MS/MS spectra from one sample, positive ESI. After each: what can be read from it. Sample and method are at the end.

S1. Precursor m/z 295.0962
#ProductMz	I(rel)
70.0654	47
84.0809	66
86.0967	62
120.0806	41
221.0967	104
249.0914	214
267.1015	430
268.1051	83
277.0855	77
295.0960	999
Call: Precursor loses H2O to 277.0855, CO to 267.1015, CH2O2 to 249.0914, C2H2O3 to 221.0967. Candidate ion formulas, none certain: C10H19N2O6S+, score 0.62. Top candidate: [M+H]+ of C10H18N2O6S. Under C10H19N2O6S+: fragments: 277.0855 C10H17N2O5S+, 267.1015 C9H19N2O5S+, 249.0914 C9H17N2O4S+, 221.0967 C8H17N2O3S+, 86.0967 C5H12N+, 84.0809 C5H10N+, 70.0654 C4H8N+. Retention time: 2.9 min.

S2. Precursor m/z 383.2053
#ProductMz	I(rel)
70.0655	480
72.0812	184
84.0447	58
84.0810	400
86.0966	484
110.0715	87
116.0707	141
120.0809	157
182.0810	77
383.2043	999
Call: By mass alone: 116.0707 C5H10NO2+, 86.0966 C5H12N+, 84.0810 C5H10N+, 84.0447 C4H6NO+, 72.0812 C4H10N+, 70.0655 C4H8N+. Possible markers: 86.0966 (leucine or isoleucine immonium), 84.0810 (lysine or pipecolate immonium), 70.0655 (proline immonium). Candidate ion formulas, none certain: C14H32N4O6P+, score 0.24. Retention time: 2.8 min.

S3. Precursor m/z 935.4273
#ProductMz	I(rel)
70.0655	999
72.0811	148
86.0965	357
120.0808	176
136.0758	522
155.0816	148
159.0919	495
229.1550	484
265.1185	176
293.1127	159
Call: Ion formula probably C44H59N10O13+. (p = 0.71). Retention time: 2.9 min.
Peak formulas, by exact mass: 70.0655 = C4H8N+ | 72.0811 = C4H10N+ | 86.0965 = C5H12N+ | 136.0758 = C8H10NO+ | 155.0816 = C7H11N2O2+ | 159.0919 = C10H11N2+ | 229.1550 = C11H21N2O3+ | 293.1127 = C14H17N2O5+

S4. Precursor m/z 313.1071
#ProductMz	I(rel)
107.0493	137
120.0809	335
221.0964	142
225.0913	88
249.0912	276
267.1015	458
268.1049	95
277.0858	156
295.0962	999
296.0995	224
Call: Precursor loses H2O to 295.0962, 2 H2O to 277.0858, CH2O2 to 267.1015, CH2O2 + H2O to 249.0912. Retention time: 2.9 min.

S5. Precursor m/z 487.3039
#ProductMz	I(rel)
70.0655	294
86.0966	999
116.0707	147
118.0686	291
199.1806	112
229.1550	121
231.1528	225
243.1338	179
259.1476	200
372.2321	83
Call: By mass alone: 116.0707 C5H10NO2+, 86.0966 C5H12N+, 70.0655 C4H8N+. Possible markers: 86.0966 (leucine or isoleucine immonium), 70.0655 (proline immonium). Retention time: 2.8 min.

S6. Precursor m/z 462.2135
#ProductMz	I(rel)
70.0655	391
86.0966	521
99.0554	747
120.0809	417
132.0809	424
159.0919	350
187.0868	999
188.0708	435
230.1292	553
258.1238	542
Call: [M+H]+ of C25H27N5O4; probably CC(N)C(=O)NC(Cc1c[nH]c2ccccc12)C(=O)NC(Cc1c[nH]c2ccccc12)C(=O)O or a near isomer. (p = 0.75). Retention time: 2.9 min.
Peak formulas, by exact mass: 70.0655 = C4H8N+ | 86.0966 = C5H12N+ | 99.0554 = C4H7N2O+ | 132.0809 = C9H10N+ | 159.0919 = C10H11N2+ | 187.0868 = C11H11N2O+ | 188.0708 = C11H10NO2+ | 230.1292 = C13H16N3O+ | 258.1238 = C14H16N3O2+
Candidates for C25H27N5O4 [M+H]+, with the chance of each: CC(N)C(=O)NC(Cc1c[nH]c2ccccc12)C(=O)NC(Cc1c[nH]c2ccccc12)C(=O)O 0.75 | CC(NC(=O)C(N)Cc1c[nH]c2ccccc12)C(=O)NC(Cc1c[nH]c2ccccc12)C(=O)O 0.06 | something else 0.19

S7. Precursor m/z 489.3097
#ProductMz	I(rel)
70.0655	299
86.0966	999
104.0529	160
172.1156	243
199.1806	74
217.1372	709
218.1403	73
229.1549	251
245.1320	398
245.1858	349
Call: Likely formula C26H40N4O5 ([M+H]+, ion C26H41N4O5+). This scan alone may not settle the call. (p = 0.80). Retention time: 3.0 min.
Peak formulas, by exact mass: 70.0655 = C4H8N+ | 86.0966 = C5H12N+ | 199.1806 = C11H23N2O+ | 229.1549 = C11H21N2O3+ | 245.1320 = C19H17+ | 245.1858 = C12H25N2O3+

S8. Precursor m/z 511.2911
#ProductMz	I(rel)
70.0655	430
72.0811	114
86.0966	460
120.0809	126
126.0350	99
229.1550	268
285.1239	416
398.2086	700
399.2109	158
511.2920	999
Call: Ion formula probably C26H40N4NaO5+. This ion alone may not settle the call. (p = 0.67). Retention time: 3.0 min.
Peak formulas, by exact mass: 70.0655 = C4H8N+ | 72.0811 = C4H10N+ | 86.0966 = C5H12N+ | 229.1550 = C11H21N2O3+ | 285.1239 = C16H17N2O3+ | 511.2920 = precursor

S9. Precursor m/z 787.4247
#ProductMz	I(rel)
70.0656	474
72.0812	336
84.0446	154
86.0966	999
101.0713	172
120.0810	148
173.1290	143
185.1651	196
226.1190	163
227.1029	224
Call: By mass alone: 101.0713 C4H9N2O+, 86.0966 C5H12N+, 84.0446 C4H6NO+, 72.0812 C4H10N+, 70.0656 C4H8N+. Possible markers: 86.0966 (leucine or isoleucine immonium), 84.0446 (glutamate or glutamine fragment), 70.0656 (proline immonium). Retention time: 2.9 min.

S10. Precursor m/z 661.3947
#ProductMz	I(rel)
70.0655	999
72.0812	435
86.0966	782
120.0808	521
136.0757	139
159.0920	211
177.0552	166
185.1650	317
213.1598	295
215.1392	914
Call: By mass alone: 159.0920 C10H11N2+, 86.0966 C5H12N+, 72.0812 C4H10N+, 70.0655 C4H8N+. Possible markers: 159.0920 (tryptophan immonium), 86.0966 (leucine or isoleucine immonium), 70.0655 (proline immonium). Retention time: 2.9 min.

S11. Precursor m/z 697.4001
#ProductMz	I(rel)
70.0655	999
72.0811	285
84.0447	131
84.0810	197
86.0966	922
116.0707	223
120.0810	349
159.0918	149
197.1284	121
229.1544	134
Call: By mass alone: 159.0918 C10H11N2+, 116.0707 C5H10NO2+, 86.0966 C5H12N+, 84.0810 C5H10N+, 84.0447 C4H6NO+, 72.0811 C4H10N+, 70.0655 C4H8N+. Possible markers: 86.0966 (leucine or isoleucine immonium), 84.0810 (lysine or pipecolate immonium), 70.0655 (proline immonium). Retention time: 2.9 min.

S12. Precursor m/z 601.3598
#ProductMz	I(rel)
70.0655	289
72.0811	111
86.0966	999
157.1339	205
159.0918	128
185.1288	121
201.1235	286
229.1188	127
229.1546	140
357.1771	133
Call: By mass alone: 159.0918 C10H11N2+, 157.1339 C8H17N2O+, 86.0966 C5H12N+, 72.0811 C4H10N+, 70.0655 C4H8N+. Possible markers: 86.0966 (leucine or isoleucine immonium), 70.0655 (proline immonium). Retention time: 2.9 min.

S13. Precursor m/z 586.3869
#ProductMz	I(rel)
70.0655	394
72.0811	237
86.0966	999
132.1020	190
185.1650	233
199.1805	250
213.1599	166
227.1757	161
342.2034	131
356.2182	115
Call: By mass alone: 86.0966 C5H12N+, 72.0811 C4H10N+, 70.0655 C4H8N+. Possible markers: 86.0966 (leucine or isoleucine immonium), 70.0655 (proline immonium). Retention time: 2.9 min.

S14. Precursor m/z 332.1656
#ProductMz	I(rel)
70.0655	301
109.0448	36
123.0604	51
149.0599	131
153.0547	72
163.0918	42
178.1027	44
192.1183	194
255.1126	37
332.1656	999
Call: Tentatively COc1cc(OCC2CNCCC2c2ccc(F)cc2)ccc1O (C19H22FNO3, [M+H]+). (p = 0.64). Retention time: 3.0 min.
Peak formulas, by exact mass: 70.0655 = C4H8N+ | 109.0448 = C7H6F+ | 123.0604 = C8H8F+ | 149.0599 = C9H9O2+ | 153.0547 = C8H9O3+ | 163.0918 = C11H12F+ | 178.1027 = C11H13FN+ | 192.1183 = C12H15FN+ | 332.1656 = precursor
Candidates for C19H22FNO3 [M+H]+, with the chance of each: COc1cc(OCC2CNCCC2c2ccc(F)cc2)ccc1O 0.64 | COc1ccc(OCC2CNCCC2c2ccc(F)cc2)cc1O 0.07 | something else 0.29

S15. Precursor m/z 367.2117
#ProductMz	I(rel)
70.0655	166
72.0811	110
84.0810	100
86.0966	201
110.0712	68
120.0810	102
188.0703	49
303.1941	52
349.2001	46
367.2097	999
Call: Precursor loses H2O to 349.2001. By mass alone: 110.0712 C5H8N3+, 86.0966 C5H12N+, 84.0810 C5H10N+, 72.0811 C4H10N+, 70.0655 C4H8N+. Possible markers: 110.0712 (histidine immonium), 86.0966 (leucine or isoleucine immonium), 84.0810 (lysine or pipecolate immonium). Retention time: 2.9 min.

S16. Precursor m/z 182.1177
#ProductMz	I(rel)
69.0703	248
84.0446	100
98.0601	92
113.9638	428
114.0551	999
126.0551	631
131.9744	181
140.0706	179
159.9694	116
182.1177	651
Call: Likely formula C10H15NO2 ([M+H]+, ion C10H16NO2+). (p = 0.89). Retention time: 2.8 min.
Peak formulas, by exact mass: 69.0703 = C5H9+ | 84.0446 = C4H6NO+ (C6H10O lost) | 98.0601 = C5H8NO+ (C5H8O lost) | 114.0551 = C5H8NO2+ (C5H8 lost) | 126.0551 = C6H8NO2+ (C4H8 lost) | 140.0706 = C7H10NO2+ (C3H6 lost) | 182.1177 = precursor

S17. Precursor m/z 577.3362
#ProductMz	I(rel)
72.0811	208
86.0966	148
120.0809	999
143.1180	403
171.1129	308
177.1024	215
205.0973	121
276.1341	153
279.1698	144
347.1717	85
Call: Likely formula C28H44N6O7 ([M+H]+, ion C28H45N6O7+). (p = 0.88). Retention time: 2.8 min.
Peak formulas, by exact mass: 72.0811 = C4H10N+ | 86.0966 = C5H12N+ | 143.1180 = C7H15N2O+ | 171.1129 = C8H15N2O2+ | 177.1024 = C10H13N2O+ | 205.0973 = C11H13N2O2+ | 276.1341 = C14H18N3O3+ | 279.1698 = C15H23N2O3+ | 347.1717 = C17H23N4O4+

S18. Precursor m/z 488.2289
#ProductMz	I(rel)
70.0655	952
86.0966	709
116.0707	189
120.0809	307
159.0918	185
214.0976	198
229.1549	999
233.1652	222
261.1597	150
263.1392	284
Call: [M+H]+ of C27H29N5O4; probably NC(Cc1c[nH]c2ccccc12)C(=O)NC(Cc1c[nH]c2ccccc12)C(=O)N1CCCC1C(=O)O or a near isomer. (p = 0.71). Retention time: 3.0 min.
Peak formulas, by exact mass: 70.0655 = C4H8N+ | 86.0966 = C5H12N+ | 116.0707 = C5H10NO2+ | 159.0918 = C10H11N2+ | 214.0976 = C12H12N3O+ | 229.1549 = C11H21N2O3+ | 233.1652 = C14H21N2O+ | 261.1597 = C15H21N2O2+ | 263.1392 = C14H19N2O3+
Candidates for C27H29N5O4 [M+H]+, with the chance of each: NC(Cc1c[nH]c2ccccc12)C(=O)NC(Cc1c[nH]c2ccccc12)C(=O)N1CCCC1C(=O)O 0.71 | something else 0.29

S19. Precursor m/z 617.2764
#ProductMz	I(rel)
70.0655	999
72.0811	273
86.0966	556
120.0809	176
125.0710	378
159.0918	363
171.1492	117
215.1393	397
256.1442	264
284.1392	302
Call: Likely formula C32H36N6O7 ([M+H]+, ion C32H37N6O7+). (p = 0.87). Retention time: 2.8 min.
Peak formulas, by exact mass: 70.0655 = C4H8N+ | 72.0811 = C4H10N+ | 86.0966 = C5H12N+ | 125.0710 = C6H9N2O+ | 159.0918 = C10H11N2+ | 171.1492 = C9H19N2O+ | 215.1393 = C10H19N2O3+ | 256.1442 = C15H18N3O+ | 284.1392 = C16H18N3O2+
Candidates for C32H36N6O7 [M+H]+, with the chance of each: O=C(O)CCC(NC(=O)C(Cc1c[nH]c2ccccc12)NC(=O)C(Cc1c[nH]c2ccccc12)NC(=O)C1CCCN1)C(=O)O (in silico) 0.12 | NC(Cc1c[nH]c2ccccc12)C(=O)N1CCCC1C(=O)NC(Cc1c[nH]c2ccccc12)C(=O)NC(CCC(=O)O)C(=O)O (in silico) 0.03 | something else 0.85

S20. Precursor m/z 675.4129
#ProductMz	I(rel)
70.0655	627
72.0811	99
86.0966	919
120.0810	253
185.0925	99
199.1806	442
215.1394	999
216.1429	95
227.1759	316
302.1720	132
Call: By mass alone: 86.0966 C5H12N+, 72.0811 C4H10N+, 70.0655 C4H8N+. Possible markers: 86.0966 (leucine or isoleucine immonium), 70.0655 (proline immonium). Retention time: 2.9 min.

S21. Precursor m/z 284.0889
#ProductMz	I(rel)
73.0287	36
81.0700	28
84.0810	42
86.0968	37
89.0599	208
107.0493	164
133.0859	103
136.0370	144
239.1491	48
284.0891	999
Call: Ion formula probably C14H15NNaO4+. (p = 0.56). Retention time: 3.0 min.
Peak formulas, by exact mass: 73.0287 = C3H5O2+ | 81.0700 = C6H9+ | 84.0810 = C5H10N+ | 107.0493 = C7H7O+ | 136.0370 = C5H7NNaO2+ | 284.0891 = precursor
Candidates for C14H15NO4 [M+Na]+, with the chance of each: O=C(CCc1ccc(O)cc1)N1CCC2OC2C1=O (in silico) 0.12 | something else 0.88

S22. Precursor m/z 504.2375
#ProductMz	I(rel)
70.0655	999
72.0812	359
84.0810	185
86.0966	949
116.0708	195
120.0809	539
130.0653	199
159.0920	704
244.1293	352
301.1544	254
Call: Ion formula probably C22H38N3O8S+. This spectrum alone may not be enough to confirm it. (p = 0.58). Retention time: 2.8 min.
Peak formulas, by exact mass: 70.0655 = C4H8N+ | 72.0812 = C4H10N+ | 84.0810 = C5H10N+ | 86.0966 = C5H12N+ | 116.0708 = C5H10NO2+ | 130.0653 = C9H8N+ | 159.0920 = C10H11N2+ | 244.1293 = C10H18N3O4+

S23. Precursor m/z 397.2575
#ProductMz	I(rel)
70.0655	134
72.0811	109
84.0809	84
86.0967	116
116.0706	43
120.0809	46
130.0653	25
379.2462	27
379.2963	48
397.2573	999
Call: Precursor loses H2O to 379.2462. By mass alone: 130.0653 C9H8N+, 116.0706 C5H10NO2+, 86.0967 C5H12N+, 84.0809 C5H10N+, 72.0811 C4H10N+, 70.0655 C4H8N+. Possible markers: 130.0653 (indole methylene), 86.0967 (leucine or isoleucine immonium), 84.0809 (lysine or pipecolate immonium). Retention time: 2.9 min.

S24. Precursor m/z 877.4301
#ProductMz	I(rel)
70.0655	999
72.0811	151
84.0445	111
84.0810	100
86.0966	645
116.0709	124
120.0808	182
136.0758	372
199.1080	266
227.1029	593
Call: Ion formula probably C40H61N8O14+. (p = 0.60). Retention time: 2.8 min.
Peak formulas, by exact mass: 70.0655 = C4H8N+ | 72.0811 = C4H10N+ | 84.0445 = C4H6NO+ | 84.0810 = C5H10N+ | 86.0966 = C5H12N+ | 116.0709 = C5H10NO2+ | 136.0758 = C8H10NO+ | 199.1080 = C9H15N2O3+ | 227.1029 = C10H15N2O4+

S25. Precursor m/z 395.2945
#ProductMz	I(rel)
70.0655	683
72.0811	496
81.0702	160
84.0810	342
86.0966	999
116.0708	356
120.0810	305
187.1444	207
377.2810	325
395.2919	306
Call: By mass alone: 116.0708 C5H10NO2+, 86.0966 C5H12N+, 84.0810 C5H10N+, 81.0702 C6H9+, 72.0811 C4H10N+, 70.0655 C4H8N+. Possible markers: 86.0966 (leucine or isoleucine immonium), 84.0810 (lysine or pipecolate immonium), 70.0655 (proline immonium). Retention time: 2.8 min.

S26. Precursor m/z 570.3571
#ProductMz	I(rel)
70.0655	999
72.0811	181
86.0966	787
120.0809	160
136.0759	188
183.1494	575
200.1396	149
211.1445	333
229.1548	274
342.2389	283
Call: By mass alone: 86.0966 C5H12N+, 72.0811 C4H10N+, 70.0655 C4H8N+. Possible markers: 86.0966 (leucine or isoleucine immonium), 70.0655 (proline immonium). Candidate ion formulas, none certain: C29H52N3O6S+, score 0.08. Retention time: 2.9 min.

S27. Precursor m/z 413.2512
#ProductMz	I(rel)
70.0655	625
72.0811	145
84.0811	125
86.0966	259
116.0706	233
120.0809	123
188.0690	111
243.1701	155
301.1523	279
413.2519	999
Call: By mass alone: 116.0706 C5H10NO2+, 86.0966 C5H12N+, 84.0811 C5H10N+, 72.0811 C4H10N+, 70.0655 C4H8N+. Possible markers: 86.0966 (leucine or isoleucine immonium), 84.0811 (lysine or pipecolate immonium), 70.0655 (proline immonium). Retention time: 2.9 min.

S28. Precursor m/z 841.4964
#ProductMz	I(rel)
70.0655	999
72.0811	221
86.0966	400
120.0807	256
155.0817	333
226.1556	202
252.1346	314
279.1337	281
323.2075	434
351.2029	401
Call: By mass alone: 86.0966 C5H12N+, 72.0811 C4H10N+, 70.0655 C4H8N+. Possible markers: 86.0966 (leucine or isoleucine immonium), 70.0655 (proline immonium). Retention time: 2.8 min.

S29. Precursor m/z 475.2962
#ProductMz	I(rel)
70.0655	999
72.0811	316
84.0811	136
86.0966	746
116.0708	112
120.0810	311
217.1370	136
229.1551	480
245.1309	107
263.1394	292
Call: By mass alone: 116.0708 C5H10NO2+, 86.0966 C5H12N+, 84.0811 C5H10N+, 72.0811 C4H10N+, 70.0655 C4H8N+. Possible markers: 86.0966 (leucine or isoleucine immonium), 70.0655 (proline immonium). Candidate ion formulas, none certain: C30H39N2O3+, score 0.32. Retention time: 2.9 min.

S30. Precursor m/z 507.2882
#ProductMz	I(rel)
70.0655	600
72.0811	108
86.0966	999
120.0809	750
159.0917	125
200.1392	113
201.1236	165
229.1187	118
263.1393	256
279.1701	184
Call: By mass alone: 159.0917 C10H11N2+, 86.0966 C5H12N+, 72.0811 C4H10N+, 70.0655 C4H8N+. Possible markers: 86.0966 (leucine or isoleucine immonium), 70.0655 (proline immonium). Candidate ion formulas, none certain: C27H43N2O5S+, score 0.31. Retention time: 2.9 min.

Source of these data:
Source: Mus musculus
MS platform: Q Exactive
Study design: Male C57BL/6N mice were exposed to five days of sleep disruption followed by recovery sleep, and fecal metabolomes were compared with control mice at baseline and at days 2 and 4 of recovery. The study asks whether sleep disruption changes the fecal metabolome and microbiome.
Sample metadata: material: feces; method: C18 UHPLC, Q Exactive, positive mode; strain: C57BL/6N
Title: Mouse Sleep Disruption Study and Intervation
